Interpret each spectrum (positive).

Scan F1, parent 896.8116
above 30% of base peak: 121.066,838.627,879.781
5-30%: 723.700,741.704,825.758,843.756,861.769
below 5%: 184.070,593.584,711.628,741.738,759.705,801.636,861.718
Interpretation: Mass differences fit NH3 to 879.781, H2O + NH3 to 861.769. RT = 462 s

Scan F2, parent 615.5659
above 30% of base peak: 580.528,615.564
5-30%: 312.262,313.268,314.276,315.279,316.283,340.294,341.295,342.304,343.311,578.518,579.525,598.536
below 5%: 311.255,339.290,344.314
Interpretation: Formula candidates: C36H75N2O5+ (44% of fragment height). The first would be C36H71NO5 as [M+NH4]+. Assuming C36H75N2O5+: peaks explained: 598.536 C36H72NO5+, 580.528 C36H70NO4+, 344.314 C20H42NO3+, 315.279 C21H35N2+. Mass differences fit NH3 to 598.536, H2O + NH3 to 580.528. RT = 481 s

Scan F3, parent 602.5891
above 30% of base peak: 234.220 [C16H28N+],584.573 [C40H74NO+ loss of H2O],602.587 [precursor]
below 5%: 252.237,368.386,572.572
Interpretation: Best ion formula, uncertain: C40H76NO2+. (p = 0.73). RT = 500 s

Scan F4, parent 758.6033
above 30% of base peak: 184.074 [C5H15NO4P+],617.587 [C41H77O3+ loss of C2H8NO4P]
Interpretation: Best ion formula, uncertain: C43H85NO7P+. (p = 0.83). RT = 486 s

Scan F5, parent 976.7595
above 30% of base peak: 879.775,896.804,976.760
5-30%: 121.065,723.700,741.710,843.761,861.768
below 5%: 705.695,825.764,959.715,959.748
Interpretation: Mass differences fit SO3 to 896.804. Low-mass fragments fit 121.065 C8H9O+. RT = 462 s

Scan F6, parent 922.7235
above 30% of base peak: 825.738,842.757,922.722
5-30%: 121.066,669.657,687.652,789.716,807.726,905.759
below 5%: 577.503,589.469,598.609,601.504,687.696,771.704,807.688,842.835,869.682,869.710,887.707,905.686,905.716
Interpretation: Mass differences fit HPO3 to 842.757. Low-mass fragments fit 121.066 C8H9O+. RT = 439 s

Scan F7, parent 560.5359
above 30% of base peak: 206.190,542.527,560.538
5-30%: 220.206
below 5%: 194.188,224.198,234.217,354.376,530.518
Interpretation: Formula candidates: C32H70N3O4+ (73% of fragment height). The first would be C32H69N3O4 as [M+H]+. Assuming C32H70N3O4+: fragments: 542.527 C32H68N3O3+, 220.206 C15H26N+, 206.190 C14H24N+. RT = 455 s

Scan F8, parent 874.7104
above 30% of base peak: 547.472,603.461,816.649
5-30%: 184.072,293.212,575.434,575.502,631.492,839.681,857.685
below 5%: 59.062,577.454,577.525,601.449,601.511,603.551,605.484,857.789,871.944
Interpretation: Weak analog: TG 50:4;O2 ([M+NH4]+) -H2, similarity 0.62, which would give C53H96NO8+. Mass differences fit NH3 to 857.685. RT = 500 s

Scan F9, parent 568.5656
above 30% of base peak: 550.556 [C36H72NO2+ loss of H2O],568.566 [precursor]
5-30%: 210.222 [C14H28N+],228.232 [C14H30NO+],340.358 [C22H46NO+],532.545 [C36H70NO+ loss of 2 H2O]
below 5%: 246.243,256.264,312.326
Interpretation: Probably Cer 36:0;O2, C36H73NO3, as [M+H]+. (p = 0.71). RT = 463 s

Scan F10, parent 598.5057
above 30% of base peak: 521.457 [C33H61O4+ loss of C2H7NO2],598.504 [precursor]
5-30%: 325.237 [C19H33O4+],327.252 [C19H35O4+],353.269 [C21H37O4+],355.283 [C21H39O4+],381.301 [C23H41O4+],563.494
below 5%: 109.101,121.100,191.179,209.189,211.202,239.236,299.221 [C17H31O4+],311.258 [C19H35O3+],313.268,327.287,339.285,340.295,341.294,549.488,580.557,581.482,581.558
Interpretation: Ion C35H68NO6+, likely [M+NH4]+ of C35H64O6; structure open. Class: Glycerolipids. (p = 0.93). RT = 445 s

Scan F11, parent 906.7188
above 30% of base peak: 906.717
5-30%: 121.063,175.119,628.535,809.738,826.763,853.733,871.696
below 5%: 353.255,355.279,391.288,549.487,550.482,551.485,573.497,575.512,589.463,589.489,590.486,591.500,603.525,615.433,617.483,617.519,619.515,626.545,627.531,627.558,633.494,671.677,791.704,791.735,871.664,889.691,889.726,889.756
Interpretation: Mass differences fit NH3 to 889.691, SO3 to 826.763. RT = 475 s

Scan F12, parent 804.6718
above 30% of base peak: 804.671 [precursor]
5-30%: 413.268 [C26H37O4+],414.271,519.443 [C33H59O4+],533.420 [C33H57O5+],547.479,561.447 [C35H61O5+],787.645 [C49H87O7+ loss of NH3]
below 5%: 184.073,251.200 [C16H27O2+],277.221,311.255,325.233,493.423,505.396,507.392,531.406,531.427,563.469 [C35H63O5+],573.489,575.504 [C37H67O4+],576.523,587.472,589.487,663.618,769.612,787.583
Interpretation: Best ion formula, uncertain: C49H90NO7+. (p = 0.60). RT = 499 s

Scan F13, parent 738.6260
above 30% of base peak: 465.357 [C28H49O5+],467.373 [C28H51O5+],549.487 [C35H65O4+ loss of C9H19NO3],738.624 [precursor]
below 5%: 155.106,439.338,493.390 [C30H53O5+],577.518 [C37H69O4+ loss of C7H15NO3],597.494
Interpretation: [M+NH4]+ of C44H80O7; a weak lead is CCCCCC=CCC=CCCCCCCCC(=O)OCC(CO)COC(=O)CCCC(=O)OC(CCCCCCCC)CCCCCCCC or something close to it. (p = 0.52). RT = 482 s

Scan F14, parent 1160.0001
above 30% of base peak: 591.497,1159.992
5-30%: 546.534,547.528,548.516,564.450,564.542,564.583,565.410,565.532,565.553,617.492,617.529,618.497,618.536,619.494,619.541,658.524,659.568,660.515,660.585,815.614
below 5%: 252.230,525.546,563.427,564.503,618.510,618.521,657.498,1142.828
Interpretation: The ion is C70H136NaO10+. Another ion of the same compound would help confirm this. RT = 477 s

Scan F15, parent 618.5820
above 30% of base peak: 234.221 [C16H28N+],600.570 [C40H74NO2+ loss of H2O]
below 5%: 217.193,235.205,262.253,384.384,426.395,588.570 [C39H74NO2+ loss of CH2O],616.539
Interpretation: A weak lead: Cer 40:3;O2, C40H75NO3, [M+H]+. (p = 0.58). RT = 481 s

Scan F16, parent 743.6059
above 30% of base peak: 584.578 [C40H74NO+ loss of C2H10NO5P],602.586 [C40H76NO2+ loss of C2H8NO4P],743.604 [precursor]
5-30%: 262.252 [C18H32N+],602.519,725.600
below 5%: 364.354,601.528,682.546,708.599,726.576
Interpretation: A weak lead: PE-Cer 40:2;O2, C42H83N2O6P, [M+H]+. (p = 0.62). RT = 448 s

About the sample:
Organism: Aedes albopictus
Study design: Aedes albopictus were reared under short-day (diapause-inducing) or long-day (diapause-averting) photoperiod. Eggs were snap-frozen 11 days after oviposition. The study compares metabolomic and lipidomic profiles of diapausing and non-diapausing eggs.
Sample: material: eggs; treatment: short day photoperiod (8h light:16h dark), diapause; time: 11 days post-oviposition; method: QTOF positive mode
Study: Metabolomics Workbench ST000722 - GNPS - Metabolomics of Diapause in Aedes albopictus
Keywords: Metabolomics Workbench, ST000722, MS analysis
